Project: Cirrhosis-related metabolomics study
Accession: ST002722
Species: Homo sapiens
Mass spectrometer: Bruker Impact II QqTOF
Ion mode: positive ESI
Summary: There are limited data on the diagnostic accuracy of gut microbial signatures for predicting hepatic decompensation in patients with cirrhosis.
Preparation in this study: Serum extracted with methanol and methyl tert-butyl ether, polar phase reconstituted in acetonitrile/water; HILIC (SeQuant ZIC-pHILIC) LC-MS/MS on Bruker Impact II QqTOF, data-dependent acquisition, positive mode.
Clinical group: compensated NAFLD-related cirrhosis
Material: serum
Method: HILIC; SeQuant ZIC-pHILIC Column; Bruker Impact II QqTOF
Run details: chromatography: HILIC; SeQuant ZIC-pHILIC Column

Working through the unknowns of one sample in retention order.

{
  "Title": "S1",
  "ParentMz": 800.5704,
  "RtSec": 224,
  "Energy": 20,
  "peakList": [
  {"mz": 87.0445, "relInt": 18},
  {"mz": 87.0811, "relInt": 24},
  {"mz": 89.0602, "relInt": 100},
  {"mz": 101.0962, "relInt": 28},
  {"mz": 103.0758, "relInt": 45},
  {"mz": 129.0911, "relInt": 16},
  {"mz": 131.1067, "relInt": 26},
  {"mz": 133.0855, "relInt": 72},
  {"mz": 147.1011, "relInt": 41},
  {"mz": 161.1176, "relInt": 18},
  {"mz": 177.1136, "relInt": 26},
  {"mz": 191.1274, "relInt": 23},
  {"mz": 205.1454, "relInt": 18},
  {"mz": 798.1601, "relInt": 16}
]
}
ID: By mass alone: 89.0602 C4H9O2+, 87.0445 C4H7O2+. Often a marker: 89.0602 (polyethylene glycol unit); isomers are possible. The spectrum may be mixed.

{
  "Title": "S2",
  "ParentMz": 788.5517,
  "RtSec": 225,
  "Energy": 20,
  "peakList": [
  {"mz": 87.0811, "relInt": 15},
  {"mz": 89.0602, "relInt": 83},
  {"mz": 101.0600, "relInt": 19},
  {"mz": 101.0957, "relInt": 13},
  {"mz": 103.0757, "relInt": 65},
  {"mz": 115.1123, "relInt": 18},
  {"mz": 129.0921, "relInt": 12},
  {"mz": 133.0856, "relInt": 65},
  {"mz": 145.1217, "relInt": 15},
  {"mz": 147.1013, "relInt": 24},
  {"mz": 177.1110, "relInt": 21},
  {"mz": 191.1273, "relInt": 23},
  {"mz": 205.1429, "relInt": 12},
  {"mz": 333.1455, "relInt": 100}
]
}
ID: By mass alone: 89.0602 C4H9O2+. Often a marker: 89.0602 (polyethylene glycol unit); isomers are possible. The spectrum may be mixed.

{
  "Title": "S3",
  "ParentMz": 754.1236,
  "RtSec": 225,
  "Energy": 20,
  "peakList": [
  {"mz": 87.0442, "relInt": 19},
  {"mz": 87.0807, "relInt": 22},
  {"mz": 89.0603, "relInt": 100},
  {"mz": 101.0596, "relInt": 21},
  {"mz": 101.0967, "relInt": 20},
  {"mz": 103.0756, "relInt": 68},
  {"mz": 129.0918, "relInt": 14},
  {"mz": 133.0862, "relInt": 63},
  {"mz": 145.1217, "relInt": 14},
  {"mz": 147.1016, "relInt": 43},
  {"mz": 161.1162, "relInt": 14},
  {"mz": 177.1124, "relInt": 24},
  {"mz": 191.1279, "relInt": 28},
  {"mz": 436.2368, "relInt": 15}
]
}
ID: By mass alone: 89.0603 C4H9O2+, 87.0442 C4H7O2+. Often a marker: 89.0603 (polyethylene glycol unit); isomers are possible. The spectrum may be mixed.

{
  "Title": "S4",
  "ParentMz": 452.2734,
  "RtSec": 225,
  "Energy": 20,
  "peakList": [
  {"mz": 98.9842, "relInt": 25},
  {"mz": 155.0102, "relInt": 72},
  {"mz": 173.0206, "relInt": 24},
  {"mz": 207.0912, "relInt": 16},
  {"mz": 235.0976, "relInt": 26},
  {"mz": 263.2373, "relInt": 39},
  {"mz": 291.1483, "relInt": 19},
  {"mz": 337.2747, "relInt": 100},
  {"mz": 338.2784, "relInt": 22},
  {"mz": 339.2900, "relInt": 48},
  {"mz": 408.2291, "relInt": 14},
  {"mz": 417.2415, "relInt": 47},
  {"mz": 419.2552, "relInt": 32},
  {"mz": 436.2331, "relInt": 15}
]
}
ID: Tentative composition C21H43NO7P+. This ion alone may not settle the call.

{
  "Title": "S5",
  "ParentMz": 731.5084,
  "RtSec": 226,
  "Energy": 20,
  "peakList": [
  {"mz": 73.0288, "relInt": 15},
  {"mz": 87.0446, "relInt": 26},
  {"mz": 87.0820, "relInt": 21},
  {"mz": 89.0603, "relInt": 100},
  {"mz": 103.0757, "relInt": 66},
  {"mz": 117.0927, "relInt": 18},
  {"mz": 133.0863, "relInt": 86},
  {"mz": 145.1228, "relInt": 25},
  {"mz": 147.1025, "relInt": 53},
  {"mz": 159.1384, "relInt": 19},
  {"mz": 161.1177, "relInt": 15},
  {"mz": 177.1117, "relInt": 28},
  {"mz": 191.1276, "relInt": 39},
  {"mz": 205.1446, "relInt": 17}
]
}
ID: By mass alone: 89.0603 C4H9O2+, 87.0446 C4H7O2+, 73.0288 C3H5O2+. Often a marker: 89.0603 (polyethylene glycol unit); isomers are possible. Formula candidates: C43H71O9+ (score 0.19, explains 100%). The spectrum may be mixed.

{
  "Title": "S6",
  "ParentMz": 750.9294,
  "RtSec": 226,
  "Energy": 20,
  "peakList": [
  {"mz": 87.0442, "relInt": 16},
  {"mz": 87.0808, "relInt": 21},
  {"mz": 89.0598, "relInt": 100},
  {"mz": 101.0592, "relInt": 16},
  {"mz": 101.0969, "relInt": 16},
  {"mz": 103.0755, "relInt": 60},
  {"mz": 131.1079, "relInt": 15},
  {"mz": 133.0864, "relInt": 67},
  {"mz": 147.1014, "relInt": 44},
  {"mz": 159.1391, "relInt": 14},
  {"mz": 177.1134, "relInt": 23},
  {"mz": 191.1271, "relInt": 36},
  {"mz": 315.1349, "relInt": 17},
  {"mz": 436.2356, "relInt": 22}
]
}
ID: By mass alone: 89.0598 C4H9O2+, 87.0442 C4H7O2+. Often a marker: 89.0598 (polyethylene glycol unit); isomers are possible. The spectrum may be mixed.

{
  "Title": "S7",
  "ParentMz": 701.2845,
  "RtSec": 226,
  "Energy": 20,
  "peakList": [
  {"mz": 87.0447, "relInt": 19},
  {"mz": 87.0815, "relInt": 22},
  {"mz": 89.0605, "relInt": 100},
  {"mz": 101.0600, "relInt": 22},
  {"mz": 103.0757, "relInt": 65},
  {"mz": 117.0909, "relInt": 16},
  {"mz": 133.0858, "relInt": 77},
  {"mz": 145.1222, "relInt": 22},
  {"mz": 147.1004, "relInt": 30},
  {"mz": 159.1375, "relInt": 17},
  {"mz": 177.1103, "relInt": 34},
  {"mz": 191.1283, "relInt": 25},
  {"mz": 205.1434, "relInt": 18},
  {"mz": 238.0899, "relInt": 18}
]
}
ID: By mass alone: 89.0605 C4H9O2+, 87.0447 C4H7O2+. Often a marker: 89.0605 (polyethylene glycol unit); isomers are possible. The spectrum may be mixed.

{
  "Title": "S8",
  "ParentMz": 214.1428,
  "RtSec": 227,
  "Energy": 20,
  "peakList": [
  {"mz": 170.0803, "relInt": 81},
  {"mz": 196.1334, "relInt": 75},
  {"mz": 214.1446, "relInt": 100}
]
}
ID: Precursor loses H2O to 196.1334. Tentative composition C11H20NO3+. This ion alone may not settle the call.

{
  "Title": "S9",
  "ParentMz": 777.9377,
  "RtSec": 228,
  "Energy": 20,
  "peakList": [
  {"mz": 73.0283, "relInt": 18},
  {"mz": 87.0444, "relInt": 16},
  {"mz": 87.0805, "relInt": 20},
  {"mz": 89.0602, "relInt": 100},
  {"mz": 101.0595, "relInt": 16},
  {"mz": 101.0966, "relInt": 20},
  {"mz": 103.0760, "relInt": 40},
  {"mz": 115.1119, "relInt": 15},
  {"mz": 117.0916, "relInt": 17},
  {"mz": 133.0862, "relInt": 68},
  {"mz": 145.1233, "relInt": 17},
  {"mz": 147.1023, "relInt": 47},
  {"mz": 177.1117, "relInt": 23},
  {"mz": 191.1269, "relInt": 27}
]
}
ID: By mass alone: 89.0602 C4H9O2+, 87.0444 C4H7O2+, 73.0283 C3H5O2+. Often a marker: 89.0602 (polyethylene glycol unit); isomers are possible. The spectrum may be mixed.

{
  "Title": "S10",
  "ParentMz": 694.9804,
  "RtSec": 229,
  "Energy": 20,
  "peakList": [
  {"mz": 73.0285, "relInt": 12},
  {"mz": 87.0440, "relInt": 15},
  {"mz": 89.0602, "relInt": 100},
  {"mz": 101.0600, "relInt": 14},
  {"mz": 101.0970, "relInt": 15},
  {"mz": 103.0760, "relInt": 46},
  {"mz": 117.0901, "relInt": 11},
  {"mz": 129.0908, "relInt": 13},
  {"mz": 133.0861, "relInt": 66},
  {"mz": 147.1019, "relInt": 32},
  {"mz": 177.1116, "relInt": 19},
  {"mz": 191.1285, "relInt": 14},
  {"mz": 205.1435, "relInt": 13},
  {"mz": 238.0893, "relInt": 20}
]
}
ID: By mass alone: 89.0602 C4H9O2+, 87.0440 C4H7O2+, 73.0285 C3H5O2+. Often a marker: 89.0602 (polyethylene glycol unit); isomers are possible. The spectrum may be mixed.

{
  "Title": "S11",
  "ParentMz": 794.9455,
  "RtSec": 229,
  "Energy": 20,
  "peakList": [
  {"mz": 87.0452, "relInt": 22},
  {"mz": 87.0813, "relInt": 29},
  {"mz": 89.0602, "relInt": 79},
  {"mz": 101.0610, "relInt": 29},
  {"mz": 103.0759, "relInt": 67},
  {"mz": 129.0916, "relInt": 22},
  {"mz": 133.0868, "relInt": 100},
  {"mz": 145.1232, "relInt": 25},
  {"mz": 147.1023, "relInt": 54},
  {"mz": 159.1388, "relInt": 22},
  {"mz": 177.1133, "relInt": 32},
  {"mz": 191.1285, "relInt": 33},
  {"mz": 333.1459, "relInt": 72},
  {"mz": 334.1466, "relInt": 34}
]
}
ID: By mass alone: 89.0602 C4H9O2+, 87.0452 C4H7O2+. Often a marker: 89.0602 (polyethylene glycol unit); isomers are possible.

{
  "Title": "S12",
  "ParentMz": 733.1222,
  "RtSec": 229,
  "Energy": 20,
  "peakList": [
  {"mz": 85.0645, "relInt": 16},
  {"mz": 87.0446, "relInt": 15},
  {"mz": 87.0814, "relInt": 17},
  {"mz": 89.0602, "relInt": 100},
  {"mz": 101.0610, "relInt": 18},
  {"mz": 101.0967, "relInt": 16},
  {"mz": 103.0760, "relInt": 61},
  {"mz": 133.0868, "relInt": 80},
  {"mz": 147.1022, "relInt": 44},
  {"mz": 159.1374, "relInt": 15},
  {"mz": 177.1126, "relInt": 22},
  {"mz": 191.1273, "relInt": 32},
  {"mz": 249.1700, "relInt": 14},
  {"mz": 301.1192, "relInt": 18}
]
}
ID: By mass alone: 89.0602 C4H9O2+, 87.0446 C4H7O2+. Often a marker: 89.0602 (polyethylene glycol unit); isomers are possible. Formula candidates: C32H29O20+ (score 0.39, explains 89%); C39H25O15+ (score 0.12, explains 89%). The spectrum may be mixed.

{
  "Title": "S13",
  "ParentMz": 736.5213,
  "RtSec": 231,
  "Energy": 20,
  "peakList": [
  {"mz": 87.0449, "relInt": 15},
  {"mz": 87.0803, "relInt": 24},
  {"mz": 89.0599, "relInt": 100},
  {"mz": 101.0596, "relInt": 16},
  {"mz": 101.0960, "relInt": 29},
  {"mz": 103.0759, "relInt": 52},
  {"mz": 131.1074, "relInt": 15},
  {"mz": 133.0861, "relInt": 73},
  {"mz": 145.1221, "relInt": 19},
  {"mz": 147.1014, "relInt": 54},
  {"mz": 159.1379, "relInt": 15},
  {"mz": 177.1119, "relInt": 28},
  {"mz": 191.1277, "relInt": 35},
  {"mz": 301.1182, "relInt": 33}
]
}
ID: By mass alone: 89.0599 C4H9O2+, 87.0449 C4H7O2+. Often a marker: 89.0599 (polyethylene glycol unit); isomers are possible. The spectrum may be mixed.

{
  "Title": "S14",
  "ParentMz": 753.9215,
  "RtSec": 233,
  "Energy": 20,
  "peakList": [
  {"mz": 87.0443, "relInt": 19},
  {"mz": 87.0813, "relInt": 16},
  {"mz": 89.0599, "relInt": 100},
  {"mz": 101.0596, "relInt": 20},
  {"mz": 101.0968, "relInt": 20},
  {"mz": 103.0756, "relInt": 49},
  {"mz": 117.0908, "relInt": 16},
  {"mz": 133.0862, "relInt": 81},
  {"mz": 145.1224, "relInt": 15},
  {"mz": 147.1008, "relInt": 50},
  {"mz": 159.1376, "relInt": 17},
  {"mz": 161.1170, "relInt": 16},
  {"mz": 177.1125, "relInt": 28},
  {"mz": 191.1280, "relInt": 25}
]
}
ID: By mass alone: 89.0599 C4H9O2+, 87.0443 C4H7O2+. Often a marker: 89.0599 (polyethylene glycol unit); isomers are possible. The spectrum may be mixed.

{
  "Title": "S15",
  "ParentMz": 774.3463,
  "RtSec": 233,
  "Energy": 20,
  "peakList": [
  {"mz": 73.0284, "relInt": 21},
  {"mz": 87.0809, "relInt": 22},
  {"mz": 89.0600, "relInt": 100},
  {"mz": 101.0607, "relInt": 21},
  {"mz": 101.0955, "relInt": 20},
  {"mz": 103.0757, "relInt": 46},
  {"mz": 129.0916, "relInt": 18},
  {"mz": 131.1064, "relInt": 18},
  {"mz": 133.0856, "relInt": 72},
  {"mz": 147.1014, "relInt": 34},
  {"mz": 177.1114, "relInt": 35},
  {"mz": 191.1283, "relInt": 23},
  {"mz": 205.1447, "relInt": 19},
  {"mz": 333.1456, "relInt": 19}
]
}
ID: By mass alone: 89.0600 C4H9O2+, 73.0284 C3H5O2+. Often a marker: 89.0600 (polyethylene glycol unit); isomers are possible. The spectrum may be mixed.

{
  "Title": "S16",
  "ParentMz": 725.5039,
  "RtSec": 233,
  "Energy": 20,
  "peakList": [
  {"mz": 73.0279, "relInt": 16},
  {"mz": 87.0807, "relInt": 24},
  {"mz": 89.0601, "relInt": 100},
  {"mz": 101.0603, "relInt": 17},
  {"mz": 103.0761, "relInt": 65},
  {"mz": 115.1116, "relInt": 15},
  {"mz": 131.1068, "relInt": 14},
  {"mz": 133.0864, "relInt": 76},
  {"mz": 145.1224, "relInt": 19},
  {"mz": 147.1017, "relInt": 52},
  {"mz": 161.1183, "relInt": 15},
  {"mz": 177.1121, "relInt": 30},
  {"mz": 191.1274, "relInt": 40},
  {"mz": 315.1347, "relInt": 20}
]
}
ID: By mass alone: 89.0601 C4H9O2+, 73.0279 C3H5O2+. Often a marker: 89.0601 (polyethylene glycol unit); isomers are possible. The spectrum may be mixed.

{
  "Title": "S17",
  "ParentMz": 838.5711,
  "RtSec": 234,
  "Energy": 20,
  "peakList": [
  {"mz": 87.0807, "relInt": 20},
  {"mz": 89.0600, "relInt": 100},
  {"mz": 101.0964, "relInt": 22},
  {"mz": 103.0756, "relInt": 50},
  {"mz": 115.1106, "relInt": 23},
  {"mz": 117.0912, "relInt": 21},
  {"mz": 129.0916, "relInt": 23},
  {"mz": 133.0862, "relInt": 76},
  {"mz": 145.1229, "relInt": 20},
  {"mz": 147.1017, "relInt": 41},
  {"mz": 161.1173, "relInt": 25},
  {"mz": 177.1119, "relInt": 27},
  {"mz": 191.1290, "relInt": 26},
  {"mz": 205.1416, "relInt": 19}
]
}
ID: By mass alone: 89.0600 C4H9O2+. Often a marker: 89.0600 (polyethylene glycol unit); isomers are possible. The spectrum may be mixed.

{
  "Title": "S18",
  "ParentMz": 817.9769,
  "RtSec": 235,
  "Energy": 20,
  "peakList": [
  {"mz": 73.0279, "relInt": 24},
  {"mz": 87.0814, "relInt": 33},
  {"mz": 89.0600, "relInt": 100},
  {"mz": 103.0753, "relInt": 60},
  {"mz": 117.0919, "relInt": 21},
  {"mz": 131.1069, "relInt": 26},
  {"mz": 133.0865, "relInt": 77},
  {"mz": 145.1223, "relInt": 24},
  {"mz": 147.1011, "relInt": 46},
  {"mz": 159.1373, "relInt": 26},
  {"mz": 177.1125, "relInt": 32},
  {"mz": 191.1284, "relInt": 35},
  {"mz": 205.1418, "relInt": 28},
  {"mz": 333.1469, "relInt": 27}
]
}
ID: By mass alone: 89.0600 C4H9O2+, 73.0279 C3H5O2+. Often a marker: 89.0600 (polyethylene glycol unit); isomers are possible. The spectrum may be mixed.

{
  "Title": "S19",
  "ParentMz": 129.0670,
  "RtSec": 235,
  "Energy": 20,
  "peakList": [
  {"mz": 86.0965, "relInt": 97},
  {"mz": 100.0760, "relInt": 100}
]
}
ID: The ion is C5H9N2O2+. A better scan would help confirm this. Much of the strong signal is not assigned to this ion.

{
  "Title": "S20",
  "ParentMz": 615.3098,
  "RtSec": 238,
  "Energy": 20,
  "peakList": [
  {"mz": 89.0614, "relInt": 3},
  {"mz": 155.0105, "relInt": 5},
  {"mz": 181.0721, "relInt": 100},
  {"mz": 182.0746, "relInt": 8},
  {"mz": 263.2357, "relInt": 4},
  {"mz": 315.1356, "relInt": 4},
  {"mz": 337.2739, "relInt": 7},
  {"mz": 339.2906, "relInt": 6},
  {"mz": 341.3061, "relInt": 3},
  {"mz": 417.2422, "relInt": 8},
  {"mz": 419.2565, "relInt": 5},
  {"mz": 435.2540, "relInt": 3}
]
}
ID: Formula candidates: C27H52O13P+ (score 0.11, explains 100%).

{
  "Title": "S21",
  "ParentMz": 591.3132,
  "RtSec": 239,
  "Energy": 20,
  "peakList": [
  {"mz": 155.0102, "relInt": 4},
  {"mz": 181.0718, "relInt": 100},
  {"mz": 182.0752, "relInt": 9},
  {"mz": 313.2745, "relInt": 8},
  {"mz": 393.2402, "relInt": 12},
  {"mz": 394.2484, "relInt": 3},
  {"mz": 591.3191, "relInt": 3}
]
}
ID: Formula candidates: C30H48NaO10+ (score 0.13, explains 100%).

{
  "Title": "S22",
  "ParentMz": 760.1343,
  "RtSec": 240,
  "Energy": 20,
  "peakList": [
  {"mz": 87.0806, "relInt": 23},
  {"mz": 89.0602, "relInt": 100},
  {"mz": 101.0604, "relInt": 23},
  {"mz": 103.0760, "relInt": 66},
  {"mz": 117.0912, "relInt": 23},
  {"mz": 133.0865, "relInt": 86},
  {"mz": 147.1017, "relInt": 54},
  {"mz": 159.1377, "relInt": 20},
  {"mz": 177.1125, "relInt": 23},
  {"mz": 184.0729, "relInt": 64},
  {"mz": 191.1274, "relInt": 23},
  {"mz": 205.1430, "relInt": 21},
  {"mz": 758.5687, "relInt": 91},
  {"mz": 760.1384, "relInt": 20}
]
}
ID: By mass alone: 89.0602 C4H9O2+. Often a marker: 89.0602 (polyethylene glycol unit); isomers are possible. The spectrum may be mixed.

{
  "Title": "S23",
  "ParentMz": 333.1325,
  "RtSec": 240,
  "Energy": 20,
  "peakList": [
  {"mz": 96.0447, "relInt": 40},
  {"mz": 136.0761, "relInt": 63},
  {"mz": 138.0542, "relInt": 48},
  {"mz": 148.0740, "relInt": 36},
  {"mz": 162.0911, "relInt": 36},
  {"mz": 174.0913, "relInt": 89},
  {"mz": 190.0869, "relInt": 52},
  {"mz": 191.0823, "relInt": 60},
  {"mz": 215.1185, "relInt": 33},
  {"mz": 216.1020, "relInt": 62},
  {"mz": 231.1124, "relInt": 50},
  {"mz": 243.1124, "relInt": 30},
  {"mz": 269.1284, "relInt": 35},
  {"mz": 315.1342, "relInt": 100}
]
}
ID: Probably not a sample metabolite as such: calcium adduct ion, CaC10H26N2O6Na+.

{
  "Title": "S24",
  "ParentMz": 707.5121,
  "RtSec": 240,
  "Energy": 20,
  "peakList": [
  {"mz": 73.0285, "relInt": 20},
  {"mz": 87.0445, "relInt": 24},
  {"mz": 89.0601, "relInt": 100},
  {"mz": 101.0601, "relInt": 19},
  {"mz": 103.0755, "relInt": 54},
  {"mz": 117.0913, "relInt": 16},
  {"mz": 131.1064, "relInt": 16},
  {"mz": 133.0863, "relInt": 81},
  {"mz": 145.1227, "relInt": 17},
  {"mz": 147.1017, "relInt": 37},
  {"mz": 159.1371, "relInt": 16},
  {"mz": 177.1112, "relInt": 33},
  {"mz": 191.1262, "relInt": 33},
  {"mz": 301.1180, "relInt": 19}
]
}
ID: By mass alone: 89.0601 C4H9O2+, 87.0445 C4H7O2+, 73.0285 C3H5O2+. Often a marker: 89.0601 (polyethylene glycol unit); isomers are possible. Formula candidates: C41H71O9+ (score 0.23, explains 95%). The spectrum may be mixed.

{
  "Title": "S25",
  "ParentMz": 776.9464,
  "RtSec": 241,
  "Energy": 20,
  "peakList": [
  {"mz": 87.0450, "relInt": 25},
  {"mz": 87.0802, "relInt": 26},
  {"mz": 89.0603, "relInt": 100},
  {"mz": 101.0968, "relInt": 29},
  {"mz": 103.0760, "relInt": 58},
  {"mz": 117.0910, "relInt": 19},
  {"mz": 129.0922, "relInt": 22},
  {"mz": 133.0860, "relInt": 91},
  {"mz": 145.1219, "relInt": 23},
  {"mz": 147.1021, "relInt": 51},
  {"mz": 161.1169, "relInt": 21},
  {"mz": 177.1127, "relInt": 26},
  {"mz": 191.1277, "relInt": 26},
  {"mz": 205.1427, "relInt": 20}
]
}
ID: By mass alone: 89.0603 C4H9O2+, 87.0450 C4H7O2+. Often a marker: 89.0603 (polyethylene glycol unit); isomers are possible. The spectrum may be mixed.

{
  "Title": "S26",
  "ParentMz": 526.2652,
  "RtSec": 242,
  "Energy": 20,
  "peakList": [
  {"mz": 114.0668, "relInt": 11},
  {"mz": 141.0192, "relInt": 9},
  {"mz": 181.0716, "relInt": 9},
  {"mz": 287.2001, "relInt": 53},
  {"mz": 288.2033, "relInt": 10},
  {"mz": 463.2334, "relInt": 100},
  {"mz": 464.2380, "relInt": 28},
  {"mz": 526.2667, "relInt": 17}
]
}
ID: Ion C26H40NO10+, likely [M+NH4]+ of C26H36O10; structure open.

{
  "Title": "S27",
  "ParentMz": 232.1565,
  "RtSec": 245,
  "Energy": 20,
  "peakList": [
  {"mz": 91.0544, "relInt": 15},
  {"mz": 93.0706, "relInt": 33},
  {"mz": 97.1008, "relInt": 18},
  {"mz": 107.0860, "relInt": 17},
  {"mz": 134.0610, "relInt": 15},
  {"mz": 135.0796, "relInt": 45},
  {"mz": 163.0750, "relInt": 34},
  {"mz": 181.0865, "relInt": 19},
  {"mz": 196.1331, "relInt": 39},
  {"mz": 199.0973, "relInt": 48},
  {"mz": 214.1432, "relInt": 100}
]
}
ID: Tentative composition C11H22NO4+. A better scan would help confirm this.

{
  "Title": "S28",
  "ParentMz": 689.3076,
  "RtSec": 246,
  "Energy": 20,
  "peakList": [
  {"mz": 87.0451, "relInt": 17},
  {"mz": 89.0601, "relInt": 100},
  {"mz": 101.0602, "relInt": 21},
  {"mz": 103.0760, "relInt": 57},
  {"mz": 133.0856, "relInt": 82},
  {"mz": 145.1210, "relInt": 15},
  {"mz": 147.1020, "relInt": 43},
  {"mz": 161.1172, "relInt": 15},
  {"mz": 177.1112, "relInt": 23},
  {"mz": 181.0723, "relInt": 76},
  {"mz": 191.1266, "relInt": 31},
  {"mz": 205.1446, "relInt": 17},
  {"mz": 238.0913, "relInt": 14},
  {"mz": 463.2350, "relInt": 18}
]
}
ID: By mass alone: 89.0601 C4H9O2+, 87.0451 C4H7O2+. Often a marker: 89.0601 (polyethylene glycol unit); isomers are possible. Formula candidates: C32H49O16+ (score 0.09, explains 96%). The spectrum may be mixed.

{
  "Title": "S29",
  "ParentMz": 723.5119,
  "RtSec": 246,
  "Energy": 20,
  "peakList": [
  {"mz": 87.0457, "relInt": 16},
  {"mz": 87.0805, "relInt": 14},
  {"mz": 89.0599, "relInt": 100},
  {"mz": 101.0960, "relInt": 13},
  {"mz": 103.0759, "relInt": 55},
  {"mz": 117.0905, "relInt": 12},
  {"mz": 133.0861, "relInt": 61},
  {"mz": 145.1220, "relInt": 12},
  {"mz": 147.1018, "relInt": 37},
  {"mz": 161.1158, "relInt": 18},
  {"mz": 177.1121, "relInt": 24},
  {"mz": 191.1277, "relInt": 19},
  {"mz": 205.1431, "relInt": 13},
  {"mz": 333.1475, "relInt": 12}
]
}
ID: By mass alone: 89.0599 C4H9O2+, 87.0457 C4H7O2+. Often a marker: 89.0599 (polyethylene glycol unit); isomers are possible. Formula candidates: C39H76ClO9+ (score 0.12, explains 100%); C38H76O10P+ (score 0.11, explains 100%). The spectrum may be mixed.
